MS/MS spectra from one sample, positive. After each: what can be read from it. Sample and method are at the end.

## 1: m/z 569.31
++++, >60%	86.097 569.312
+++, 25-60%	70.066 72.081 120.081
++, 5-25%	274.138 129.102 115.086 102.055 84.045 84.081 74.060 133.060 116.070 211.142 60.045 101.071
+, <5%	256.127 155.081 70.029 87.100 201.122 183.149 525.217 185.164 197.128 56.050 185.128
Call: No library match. Formula: undetermined. By mass alone: 120.081 C8H10N+, 116.070 C5H10NO2+, 115.086 C5H11N2O+, 102.055 C4H8NO2+, 101.071 C4H9N2O+, 86.097 C5H12N+, 84.081 C5H10N+, 84.045 C4H6NO+, 74.060 C3H8NO+, 72.081 C4H10N+, 70.066 C4H8N+, 60.045 C2H6NO+. Eluted at 589 s.

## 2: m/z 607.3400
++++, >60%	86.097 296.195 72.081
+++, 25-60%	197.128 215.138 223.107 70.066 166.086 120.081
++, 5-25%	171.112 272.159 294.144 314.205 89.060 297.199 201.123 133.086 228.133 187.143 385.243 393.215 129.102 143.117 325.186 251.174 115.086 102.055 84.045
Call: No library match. Formula: undetermined. By mass alone: 120.081 C8H10N+, 115.086 C5H11N2O+, 102.055 C4H8NO2+, 89.060 C4H9O2+, 86.097 C5H12N+, 84.045 C4H6NO+, 72.081 C4H10N+, 70.066 C4H8N+. Eluted at 590 s.

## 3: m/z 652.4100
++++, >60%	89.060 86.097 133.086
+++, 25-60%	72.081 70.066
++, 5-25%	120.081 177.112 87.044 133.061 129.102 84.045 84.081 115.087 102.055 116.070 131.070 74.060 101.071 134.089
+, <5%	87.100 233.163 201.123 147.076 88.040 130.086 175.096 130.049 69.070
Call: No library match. Formula: undetermined. By mass alone: 120.081 C8H10N+, 116.070 C5H10NO2+, 115.087 C5H11N2O+, 102.055 C4H8NO2+, 101.071 C4H9N2O+, 89.060 C4H9O2+, 87.044 C4H7O2+, 86.097 C5H12N+, 84.081 C5H10N+, 84.045 C4H6NO+, 74.060 C3H8NO+, 72.081 C4H10N+, 70.066 C4H8N+. Eluted at 590 s.

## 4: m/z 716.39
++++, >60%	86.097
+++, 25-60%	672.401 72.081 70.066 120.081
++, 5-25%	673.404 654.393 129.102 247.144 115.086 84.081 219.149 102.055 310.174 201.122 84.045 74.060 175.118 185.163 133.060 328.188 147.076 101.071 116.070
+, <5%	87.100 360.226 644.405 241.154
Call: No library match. Formula: undetermined. By mass alone: 120.081 C8H10N+, 116.070 C5H10NO2+, 115.086 C5H11N2O+, 102.055 C4H8NO2+, 101.071 C4H9N2O+, 86.097 C5H12N+, 84.081 C5H10N+, 84.045 C4H6NO+, 74.060 C3H8NO+, 72.081 C4H10N+, 70.066 C4H8N+. Eluted at 590 s.

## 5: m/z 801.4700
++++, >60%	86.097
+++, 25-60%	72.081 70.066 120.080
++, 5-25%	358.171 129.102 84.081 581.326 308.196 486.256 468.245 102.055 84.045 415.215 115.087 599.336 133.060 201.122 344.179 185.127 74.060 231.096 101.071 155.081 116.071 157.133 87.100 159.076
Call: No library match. Formula: undetermined. By mass alone: 120.080 C8H10N+, 116.071 C5H10NO2+, 115.087 C5H11N2O+, 102.055 C4H8NO2+, 101.071 C4H9N2O+, 86.097 C5H12N+, 84.081 C5H10N+, 84.045 C4H6NO+, 74.060 C3H8NO+, 72.081 C4H10N+, 70.066 C4H8N+. Eluted at 591 s.

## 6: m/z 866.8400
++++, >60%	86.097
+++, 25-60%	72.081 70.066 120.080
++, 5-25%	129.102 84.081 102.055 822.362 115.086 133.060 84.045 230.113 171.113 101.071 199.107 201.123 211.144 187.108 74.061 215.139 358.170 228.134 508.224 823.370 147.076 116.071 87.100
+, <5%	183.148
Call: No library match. Formula: undetermined. By mass alone: 147.076 C5H11N2O3+, 120.080 C8H10N+, 116.071 C5H10NO2+, 115.086 C5H11N2O+, 102.055 C4H8NO2+, 101.071 C4H9N2O+, 86.097 C5H12N+, 84.081 C5H10N+, 84.045 C4H6NO+, 74.061 C3H8NO+, 72.081 C4H10N+, 70.066 C4H8N+. Eluted at 591 s.

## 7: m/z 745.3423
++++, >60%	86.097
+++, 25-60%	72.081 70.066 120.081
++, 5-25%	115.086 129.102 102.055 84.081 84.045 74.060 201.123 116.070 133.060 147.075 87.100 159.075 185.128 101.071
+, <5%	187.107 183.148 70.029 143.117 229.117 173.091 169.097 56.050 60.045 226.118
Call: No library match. Formula: undetermined. By mass alone: 120.081 C8H10N+, 116.070 C5H10NO2+, 115.086 C5H11N2O+, 102.055 C4H8NO2+, 101.071 C4H9N2O+, 86.097 C5H12N+, 84.081 C5H10N+, 84.045 C4H6NO+, 74.060 C3H8NO+, 72.081 C4H10N+, 70.066 C4H8N+. Eluted at 592 s.

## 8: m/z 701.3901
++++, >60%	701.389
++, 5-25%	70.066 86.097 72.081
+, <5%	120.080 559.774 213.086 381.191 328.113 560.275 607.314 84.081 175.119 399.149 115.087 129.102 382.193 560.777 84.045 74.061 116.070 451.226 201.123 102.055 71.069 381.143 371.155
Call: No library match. Formula: undetermined. By mass alone: 120.080 C8H10N+, 116.070 C5H10NO2+, 115.087 C5H11N2O+, 86.097 C5H12N+, 84.081 C5H10N+, 84.045 C4H6NO+, 74.061 C3H8NO+, 72.081 C4H10N+, 70.066 C4H8N+. Eluted at 592 s.

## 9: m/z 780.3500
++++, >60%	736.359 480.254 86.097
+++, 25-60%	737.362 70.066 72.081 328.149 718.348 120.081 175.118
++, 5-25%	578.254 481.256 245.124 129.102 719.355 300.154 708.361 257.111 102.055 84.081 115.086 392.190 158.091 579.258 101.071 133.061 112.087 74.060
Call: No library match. Formula: undetermined. By mass alone: 120.081 C8H10N+, 115.086 C5H11N2O+, 112.087 C5H10N3+, 102.055 C4H8NO2+, 101.071 C4H9N2O+, 86.097 C5H12N+, 84.081 C5H10N+, 74.060 C3H8NO+, 72.081 C4H10N+, 70.066 C4H8N+. Eluted at 593 s.

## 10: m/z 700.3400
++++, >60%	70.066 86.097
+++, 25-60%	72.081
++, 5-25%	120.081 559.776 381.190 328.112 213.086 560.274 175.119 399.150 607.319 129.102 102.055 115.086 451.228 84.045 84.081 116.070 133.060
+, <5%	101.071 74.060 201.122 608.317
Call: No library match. Formula: undetermined. By mass alone: 120.081 C8H10N+, 116.070 C5H10NO2+, 115.086 C5H11N2O+, 102.055 C4H8NO2+, 86.097 C5H12N+, 84.081 C5H10N+, 84.045 C4H6NO+, 72.081 C4H10N+, 70.066 C4H8N+. Eluted at 593 s.

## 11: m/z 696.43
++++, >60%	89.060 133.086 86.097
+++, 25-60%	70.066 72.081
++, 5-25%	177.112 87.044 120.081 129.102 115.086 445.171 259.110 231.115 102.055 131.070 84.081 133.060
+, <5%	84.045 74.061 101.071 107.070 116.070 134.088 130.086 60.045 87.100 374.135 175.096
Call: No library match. Formula: undetermined. By mass alone: 120.081 C8H10N+, 115.086 C5H11N2O+, 102.055 C4H8NO2+, 89.060 C4H9O2+, 87.044 C4H7O2+, 86.097 C5H12N+, 84.081 C5H10N+, 72.081 C4H10N+, 70.066 C4H8N+. Eluted at 593 s.

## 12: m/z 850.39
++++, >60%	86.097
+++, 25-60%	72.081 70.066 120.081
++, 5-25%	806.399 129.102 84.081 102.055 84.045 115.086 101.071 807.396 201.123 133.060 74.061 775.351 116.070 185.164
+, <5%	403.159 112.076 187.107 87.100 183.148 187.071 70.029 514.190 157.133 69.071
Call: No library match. Formula: undetermined. By mass alone: 120.081 C8H10N+, 116.070 C5H10NO2+, 115.086 C5H11N2O+, 102.055 C4H8NO2+, 101.071 C4H9N2O+, 86.097 C5H12N+, 84.081 C5H10N+, 84.045 C4H6NO+, 74.061 C3H8NO+, 72.081 C4H10N+, 70.066 C4H8N+. Eluted at 593 s.

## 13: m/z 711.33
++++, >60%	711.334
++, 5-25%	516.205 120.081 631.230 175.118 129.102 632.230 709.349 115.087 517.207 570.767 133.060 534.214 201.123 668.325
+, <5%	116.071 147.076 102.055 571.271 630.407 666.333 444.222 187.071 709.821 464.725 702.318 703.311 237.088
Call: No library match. Formula: undetermined. By mass alone: 120.081 C8H10N+, 116.071 C5H10NO2+, 115.087 C5H11N2O+, 102.055 C4H8NO2+. Eluted at 594 s.

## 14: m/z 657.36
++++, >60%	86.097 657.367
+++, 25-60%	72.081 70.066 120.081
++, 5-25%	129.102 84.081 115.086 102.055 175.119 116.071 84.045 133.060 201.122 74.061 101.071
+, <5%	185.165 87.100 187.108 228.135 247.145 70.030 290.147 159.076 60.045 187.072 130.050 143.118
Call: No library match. Formula: undetermined. By mass alone: 120.081 C8H10N+, 116.071 C5H10NO2+, 115.086 C5H11N2O+, 102.055 C4H8NO2+, 101.071 C4H9N2O+, 86.097 C5H12N+, 84.081 C5H10N+, 84.045 C4H6NO+, 74.061 C3H8NO+, 72.081 C4H10N+, 70.066 C4H8N+. Eluted at 595 s.

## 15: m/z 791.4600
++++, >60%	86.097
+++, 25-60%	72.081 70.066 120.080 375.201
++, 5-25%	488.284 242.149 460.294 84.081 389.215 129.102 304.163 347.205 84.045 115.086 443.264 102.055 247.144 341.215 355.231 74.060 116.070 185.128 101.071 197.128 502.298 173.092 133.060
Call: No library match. Formula: undetermined. By mass alone: 120.080 C8H10N+, 116.070 C5H10NO2+, 115.086 C5H11N2O+, 102.055 C4H8NO2+, 101.071 C4H9N2O+, 86.097 C5H12N+, 84.081 C5H10N+, 84.045 C4H6NO+, 74.060 C3H8NO+, 72.081 C4H10N+, 70.066 C4H8N+. Eluted at 595 s.

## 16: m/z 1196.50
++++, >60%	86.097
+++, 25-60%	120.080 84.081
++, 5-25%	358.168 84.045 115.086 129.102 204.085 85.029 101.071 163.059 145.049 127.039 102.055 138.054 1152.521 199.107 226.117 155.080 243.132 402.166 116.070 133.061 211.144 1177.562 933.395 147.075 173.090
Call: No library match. Formula: undetermined. By mass alone: 115.086 C5H11N2O+, 102.055 C4H8NO2+, 101.071 C4H9N2O+, 86.097 C5H12N+, 85.029 C4H5O2+, 84.081 C5H10N+, 84.045 C4H6NO+. Eluted at 596 s.

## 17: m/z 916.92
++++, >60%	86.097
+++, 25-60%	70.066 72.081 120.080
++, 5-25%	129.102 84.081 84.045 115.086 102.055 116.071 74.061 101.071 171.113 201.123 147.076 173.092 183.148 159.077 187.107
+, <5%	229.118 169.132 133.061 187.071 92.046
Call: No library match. Formula: undetermined. By mass alone: 173.092 C7H13N2O3+, 159.077 C6H11N2O3+, 147.076 C5H11N2O3+, 120.080 C8H10N+, 116.071 C5H10NO2+, 115.086 C5H11N2O+, 102.055 C4H8NO2+, 101.071 C4H9N2O+, 86.097 C5H12N+, 84.081 C5H10N+, 84.045 C4H6NO+, 74.061 C3H8NO+, 72.081 C4H10N+, 70.066 C4H8N+. Eluted at 597 s.

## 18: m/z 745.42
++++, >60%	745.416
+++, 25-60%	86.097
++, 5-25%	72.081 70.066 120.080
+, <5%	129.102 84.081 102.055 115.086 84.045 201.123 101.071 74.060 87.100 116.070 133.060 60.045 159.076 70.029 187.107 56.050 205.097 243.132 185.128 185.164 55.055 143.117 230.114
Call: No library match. Formula: undetermined. By mass alone: 120.080 C8H10N+, 116.070 C5H10NO2+, 115.086 C5H11N2O+, 102.055 C4H8NO2+, 101.071 C4H9N2O+, 86.097 C5H12N+, 84.081 C5H10N+, 84.045 C4H6NO+, 74.060 C3H8NO+, 72.081 C4H10N+, 70.066 C4H8N+. Eluted at 598 s.

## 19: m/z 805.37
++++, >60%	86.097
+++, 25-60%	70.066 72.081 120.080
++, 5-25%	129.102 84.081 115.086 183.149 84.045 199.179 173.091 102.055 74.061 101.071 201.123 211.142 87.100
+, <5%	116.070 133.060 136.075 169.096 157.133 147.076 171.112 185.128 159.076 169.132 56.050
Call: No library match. Formula: undetermined. By mass alone: 120.080 C8H10N+, 115.086 C5H11N2O+, 102.055 C4H8NO2+, 101.071 C4H9N2O+, 86.097 C5H12N+, 84.081 C5H10N+, 84.045 C4H6NO+, 74.061 C3H8NO+, 72.081 C4H10N+, 70.066 C4H8N+. Eluted at 599 s.

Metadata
Organism: Nostoc punctiforme
Instrument: Q Exactive
Preparation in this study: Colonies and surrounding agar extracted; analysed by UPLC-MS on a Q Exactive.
This injection: genotype: pks2 knockout; extract: agar surrounding colonies; strain: ATCC 29133 (PCC 73102)
Data set: Nostoc punctiforme ATCC 29133
